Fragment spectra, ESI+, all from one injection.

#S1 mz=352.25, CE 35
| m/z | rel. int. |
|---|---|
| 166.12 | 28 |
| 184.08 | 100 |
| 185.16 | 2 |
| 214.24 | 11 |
Tentative composition C17H38NO4S+. A better scan would help confirm this. Retention 34.1 min.

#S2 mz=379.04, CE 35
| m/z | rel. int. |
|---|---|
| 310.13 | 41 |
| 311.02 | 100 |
Likely inorganic or metal-containing ion. A better scan would help confirm this. Estimated probability 0.78. Retention 36.0 min.

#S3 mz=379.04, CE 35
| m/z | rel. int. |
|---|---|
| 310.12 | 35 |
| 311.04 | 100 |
Likely inorganic or metal-containing ion. A better scan would help confirm this. Estimated probability 0.78. Retention 36.1 min.

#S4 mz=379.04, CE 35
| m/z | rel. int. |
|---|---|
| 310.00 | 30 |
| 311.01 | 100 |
Likely inorganic or metal-containing ion. A better scan would help confirm this. Estimated probability 0.78. Retention 36.1 min.

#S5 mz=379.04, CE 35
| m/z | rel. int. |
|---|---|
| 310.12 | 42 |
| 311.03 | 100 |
Likely inorganic or metal-containing ion. A better scan would help confirm this. Estimated probability 0.78. Retention 36.1 min.

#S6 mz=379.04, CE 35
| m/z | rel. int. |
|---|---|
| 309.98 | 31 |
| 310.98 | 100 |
Likely inorganic or metal-containing ion. A better scan would help confirm this. Estimated probability 0.78. Retention 36.2 min.

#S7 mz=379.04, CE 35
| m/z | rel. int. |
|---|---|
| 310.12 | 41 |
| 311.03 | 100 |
Likely inorganic or metal-containing ion. A better scan would help confirm this. Estimated probability 0.78. Retention 36.2 min.

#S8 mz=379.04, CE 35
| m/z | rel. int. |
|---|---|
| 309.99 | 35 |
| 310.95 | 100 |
Likely inorganic or metal-containing ion. A better scan would help confirm this. Estimated probability 0.78. Retention 36.2 min.

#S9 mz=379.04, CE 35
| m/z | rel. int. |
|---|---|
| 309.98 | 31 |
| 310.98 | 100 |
Likely inorganic or metal-containing ion. A better scan would help confirm this. Estimated probability 0.78. Retention 36.3 min.

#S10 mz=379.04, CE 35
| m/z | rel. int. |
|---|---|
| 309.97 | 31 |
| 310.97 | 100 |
Likely inorganic or metal-containing ion. A better scan would help confirm this. Estimated probability 0.78. Retention 36.3 min.

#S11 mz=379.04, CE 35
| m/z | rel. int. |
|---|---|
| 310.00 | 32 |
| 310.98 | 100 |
Likely inorganic or metal-containing ion. A better scan would help confirm this. Estimated probability 0.78. Retention 36.3 min.

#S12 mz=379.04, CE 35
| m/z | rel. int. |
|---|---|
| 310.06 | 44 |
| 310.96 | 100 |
Likely inorganic or metal-containing ion. A better scan would help confirm this. Estimated probability 0.78. Retention 36.4 min.

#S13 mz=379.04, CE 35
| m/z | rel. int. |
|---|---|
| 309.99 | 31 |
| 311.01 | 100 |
Likely inorganic or metal-containing ion. A better scan would help confirm this. Estimated probability 0.78. Retention 36.4 min.

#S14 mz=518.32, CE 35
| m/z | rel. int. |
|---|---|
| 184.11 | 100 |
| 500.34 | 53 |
Tentatively the lipid LPC 18:3 (C26H48NO7P, [M+H]+). A better scan would help confirm this. Estimated probability 0.66. Retention 36.9 min.

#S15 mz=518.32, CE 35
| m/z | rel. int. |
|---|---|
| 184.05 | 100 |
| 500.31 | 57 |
Tentative composition C26H49NO7P+. A better scan would help confirm this. Estimated probability 0.70. Retention 37.0 min.

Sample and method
Source given for the study: Brassica oleracea var. capitata
Acquired on: LTQ-FT (Thermo Fisher Scientific)
Run details: tissue: leaf; organism: Brassica oleracea var. capitata; cultivar: T-767
Dataset: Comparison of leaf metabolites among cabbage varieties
